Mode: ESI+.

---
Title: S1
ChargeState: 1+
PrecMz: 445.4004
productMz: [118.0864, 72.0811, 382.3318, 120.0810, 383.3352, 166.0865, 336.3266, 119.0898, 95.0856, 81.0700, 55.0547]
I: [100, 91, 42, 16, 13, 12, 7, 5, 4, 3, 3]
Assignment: Ion formula probably C25H53N2O4+. RT 348 s.
Peaks: 72.0811 = C4H10N+; 118.0864 = C5H12NO2+; 120.0810 = C8H10N+; 166.0865 = C9H12NO2+; 336.3266 = C22H42NO+ (loss of C3H11NO3); 382.3318 = C23H44NO3+ (loss of C2H9NO)

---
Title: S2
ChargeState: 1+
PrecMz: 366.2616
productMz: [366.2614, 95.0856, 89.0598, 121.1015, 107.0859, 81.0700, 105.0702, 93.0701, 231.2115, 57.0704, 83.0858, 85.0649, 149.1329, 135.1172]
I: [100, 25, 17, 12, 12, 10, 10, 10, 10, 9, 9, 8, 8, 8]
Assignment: Ion C19H37NNaO4+, likely [M+Na]+ of C19H37NO4; structure open. This ion alone may not settle the call. RT 349 s.
Peaks: 57.0704 = C4H9+; 81.0700 = C6H9+; 83.0858 = C6H11+; 85.0649 = C5H9O+; 93.0701 = C7H9+; 95.0856 = C7H11+; 105.0702 = C8H9+; 107.0859 = C8H11+; 121.1015 = C9H13+; 135.1172 = C10H15+; 149.1329 = C11H17+; 231.2115 = C17H27+ (loss of C2H10NNaO4); 366.2614 = C19H37NNaO4+ precursor

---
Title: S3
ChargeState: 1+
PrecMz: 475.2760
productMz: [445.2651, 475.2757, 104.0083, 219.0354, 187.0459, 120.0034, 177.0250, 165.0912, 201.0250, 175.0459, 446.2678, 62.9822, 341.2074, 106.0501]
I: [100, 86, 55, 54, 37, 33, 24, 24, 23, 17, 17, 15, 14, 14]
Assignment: Neutral losses: CH2O to 445.2651. By mass alone: 106.0501 C3H8NO3+. RT 321 s.

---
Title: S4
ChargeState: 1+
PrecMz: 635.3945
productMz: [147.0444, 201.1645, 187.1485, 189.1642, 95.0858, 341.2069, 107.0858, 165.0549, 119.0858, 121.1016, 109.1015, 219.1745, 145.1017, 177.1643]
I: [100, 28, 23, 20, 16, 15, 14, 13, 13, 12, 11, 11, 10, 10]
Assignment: Tentatively 3-O-Coumaroylarjunolic acid, CC1(C)CCC2(C(=O)O)CCC3(C)C(=CCC4C5(C)CC(O)C(OC(=O)C=Cc6ccc(O)cc6)C(C)(CO)C5CCC43C)C2C1 or a related isomer (C39H54O7, [M+H]+). RT 325 s.
Peaks: 95.0858 = C7H11+; 107.0858 = C8H11+; 109.1015 = C8H13+; 119.0858 = C9H11+; 121.1016 = C9H13+; 145.1017 = C11H13+; 147.0444 = C9H7O2+; 165.0549 = C9H9O3+; 177.1643 = C13H21+; 187.1485 = C14H19+; 189.1642 = C14H21+; 201.1645 = C15H21+; 219.1745 = C15H23O+
Possible structures for C39H54O7 [M+H]+ (probability): 3-O-trans-p-coumaroyltormentic acid, CC1CCC2(C(=O)O)CCC3(C)C(=CCC4C5(C)CC(O)C(OC(=O)C=Cc6ccc(O)cc6)C(C)(C)C5CCC43C)C2C1(C)O (0.17); 3-O-Coumaroylarjunolic acid, CC1(C)CCC2(C(=O)O)CCC3(C)C(=CCC4C5(C)CC(O)C(OC(=O)C=Cc6ccc(O)cc6)C(C)(CO)C5CCC43C)C2C1 (0.04); CC1(C)CCC2(C(=O)O)CCC3(C)C(=CCC4C5(C)CC(O)C(O)C(C)(COC(=O)C=Cc6ccc(O)cc6)C5CCC43C)C2C1 (0.04); 3-O-Coumaroylasiatic acid, CC1CCC2(C(=O)O)CCC3(C)C(=CCC4C5(C)CC(O)C(OC(=O)C=Cc6ccc(O)cc6)C(C)(CO)C5CCC43C)C2C1C (0.03); none of these (0.72)

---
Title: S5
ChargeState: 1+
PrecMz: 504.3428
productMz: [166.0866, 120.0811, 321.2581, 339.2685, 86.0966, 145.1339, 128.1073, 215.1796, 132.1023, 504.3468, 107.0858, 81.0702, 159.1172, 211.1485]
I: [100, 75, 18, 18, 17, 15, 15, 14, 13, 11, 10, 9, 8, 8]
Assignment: By mass alone: 159.1172 C12H15+, 145.1339 C7H17N2O+, 132.1023 C6H14NO2+, 128.1073 C7H14NO+, 120.0811 C8H10N+, 107.0858 C8H11+, 86.0966 C5H12N+, 81.0702 C6H9+. Ranked ion formulas (unconfirmed): C28H46N3O5+ (score 0.11, explains 100%). RT 311 s.

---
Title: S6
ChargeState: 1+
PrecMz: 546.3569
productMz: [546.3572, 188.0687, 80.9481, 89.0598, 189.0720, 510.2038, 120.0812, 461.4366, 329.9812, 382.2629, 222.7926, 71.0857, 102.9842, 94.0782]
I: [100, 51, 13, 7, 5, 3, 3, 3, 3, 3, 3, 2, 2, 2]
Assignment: By mass alone: 120.0812 C8H10N+, 89.0598 C4H9O2+. Ranked ion formulas (unconfirmed): C28H53NO7P+ (score 0.13, explains 49%). RT 348 s.

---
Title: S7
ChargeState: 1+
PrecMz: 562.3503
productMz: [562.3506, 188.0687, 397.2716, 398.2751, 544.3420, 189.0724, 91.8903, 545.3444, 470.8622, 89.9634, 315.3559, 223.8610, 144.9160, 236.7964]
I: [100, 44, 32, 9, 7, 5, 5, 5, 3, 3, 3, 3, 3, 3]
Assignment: [M+Na]+ of C33H49NO5; best candidate, uncertain: Phe-DCA, CC(CCC(=O)NC(Cc1ccccc1)C(=O)O)C1CCC2C3CCC4CC(O)CCC4(C)C3CC(O)C12C. This ion alone may not settle the call. RT 309 s.
Peaks: 188.0687 = C9H11NNaO2+; 397.2716 = C24H38NaO3+ (loss of C9H11NO2); 544.3420 = C33H47NNaO4+ (loss of H2O); 562.3506 = C33H49NNaO5+ precursor

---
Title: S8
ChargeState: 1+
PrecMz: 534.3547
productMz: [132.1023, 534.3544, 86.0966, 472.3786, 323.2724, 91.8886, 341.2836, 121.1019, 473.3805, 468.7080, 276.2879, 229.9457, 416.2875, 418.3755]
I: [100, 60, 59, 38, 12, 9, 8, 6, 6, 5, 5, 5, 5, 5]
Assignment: By mass alone: 132.1023 C6H14NO2+, 121.1019 C9H13+, 86.0966 C5H12N+. RT 348 s.

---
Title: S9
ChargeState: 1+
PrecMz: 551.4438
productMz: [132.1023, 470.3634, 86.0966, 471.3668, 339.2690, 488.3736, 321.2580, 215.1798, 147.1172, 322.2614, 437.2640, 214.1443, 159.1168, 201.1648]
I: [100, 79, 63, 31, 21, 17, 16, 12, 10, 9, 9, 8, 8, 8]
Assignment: By mass alone: 159.1168 C12H15+, 147.1172 C11H15+, 132.1023 C6H14NO2+, 86.0966 C5H12N+. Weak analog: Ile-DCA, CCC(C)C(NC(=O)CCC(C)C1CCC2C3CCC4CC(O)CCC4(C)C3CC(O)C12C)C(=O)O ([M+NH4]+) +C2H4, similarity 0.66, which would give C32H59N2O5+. RT 307 s.

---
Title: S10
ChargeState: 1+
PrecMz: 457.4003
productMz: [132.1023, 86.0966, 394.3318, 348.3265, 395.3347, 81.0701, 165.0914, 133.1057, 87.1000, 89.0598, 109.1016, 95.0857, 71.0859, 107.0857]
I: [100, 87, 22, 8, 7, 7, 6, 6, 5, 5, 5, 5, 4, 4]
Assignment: Ion formula probably C26H53N2O4+. RT 342 s.
Peaks: 71.0859 = C5H11+; 81.0701 = C6H9+; 86.0966 = C5H12N+; 95.0857 = C7H11+; 109.1016 = C8H13+; 132.1023 = C6H14NO2+; 165.0914 = C10H13O2+; 348.3265 = C23H42NO+ (loss of C3H11NO3); 394.3318 = C24H44NO3+ (loss of C2H9NO)

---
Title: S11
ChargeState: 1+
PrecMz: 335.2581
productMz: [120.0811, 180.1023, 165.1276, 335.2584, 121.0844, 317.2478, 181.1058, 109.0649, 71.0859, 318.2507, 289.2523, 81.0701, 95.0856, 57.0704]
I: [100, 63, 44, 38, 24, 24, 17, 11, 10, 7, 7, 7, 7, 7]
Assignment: Neutral losses: H2O to 317.2478. By mass alone: 165.1276 C11H17O+, 120.0811 C8H10N+, 109.0649 C7H9O+, 95.0856 C7H11+, 81.0701 C6H9+, 71.0859 C5H11+, 57.0704 C4H9+. RT 346 s.

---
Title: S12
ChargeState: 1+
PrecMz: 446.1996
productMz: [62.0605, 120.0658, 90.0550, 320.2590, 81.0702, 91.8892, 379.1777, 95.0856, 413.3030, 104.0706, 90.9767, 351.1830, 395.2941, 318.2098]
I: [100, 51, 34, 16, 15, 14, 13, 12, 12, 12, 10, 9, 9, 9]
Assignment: By mass alone: 120.0658 C4H10NO3+, 104.0706 C4H10NO2+, 95.0856 C7H11+, 90.0550 C3H8NO2+, 81.0702 C6H9+, 62.0605 C2H8NO+. RT 321 s.

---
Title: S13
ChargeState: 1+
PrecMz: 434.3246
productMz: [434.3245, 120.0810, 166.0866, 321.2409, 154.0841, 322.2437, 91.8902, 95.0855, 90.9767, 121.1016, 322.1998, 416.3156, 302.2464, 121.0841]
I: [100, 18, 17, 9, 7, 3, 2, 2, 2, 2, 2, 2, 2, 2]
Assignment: Ion formula probably C24H45NNaO4+. RT 342 s.
Peaks: 95.0855 = C7H11+; 120.0810 = C8H10N+; 121.1016 = C9H13+; 154.0841 = C6H13NNaO2+; 166.0866 = C9H12NO2+; 302.2464 = C18H33NNaO+ (loss of C6H12O3); 321.2409 = C18H34NaO3+ (loss of C6H11NO); 322.1998 = C16H29NNaO4+ (loss of C8H16); 416.3156 = C24H43NNaO3+ (loss of H2O); 434.3245 = C24H45NNaO4+ precursor

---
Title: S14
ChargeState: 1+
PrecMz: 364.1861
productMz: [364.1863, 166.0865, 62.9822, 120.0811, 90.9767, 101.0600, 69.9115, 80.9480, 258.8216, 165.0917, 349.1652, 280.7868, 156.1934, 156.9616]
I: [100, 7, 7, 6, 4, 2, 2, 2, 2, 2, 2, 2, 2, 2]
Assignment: By mass alone: 165.0917 C10H13O2+, 120.0811 C8H10N+, 101.0600 C5H9O2+. RT 315 s.

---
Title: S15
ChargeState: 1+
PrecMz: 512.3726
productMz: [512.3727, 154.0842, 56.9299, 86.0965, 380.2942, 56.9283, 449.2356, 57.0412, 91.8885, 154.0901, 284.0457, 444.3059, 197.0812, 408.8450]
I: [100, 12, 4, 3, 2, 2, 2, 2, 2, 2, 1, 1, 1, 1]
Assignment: Ion C30H51NNaO4+, likely [M+Na]+ of C30H51NO4; structure open. This ion alone may not settle the call. RT 346 s.
Peaks: 86.0965 = C5H12N+; 154.0842 = C6H13NNaO2+; 197.0812 = C10H13O4+; 380.2942 = C24H39NNaO+ (loss of C6H12O3); 512.3727 = C30H51NNaO4+ precursor

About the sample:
Sample origin: Homo sapiens
Acquired on: Q Exactive
Preparation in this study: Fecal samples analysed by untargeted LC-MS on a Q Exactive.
Material: feces
Clinical group: inflammatory bowel disease
Dataset: IBD Stool Samples Metabolomics
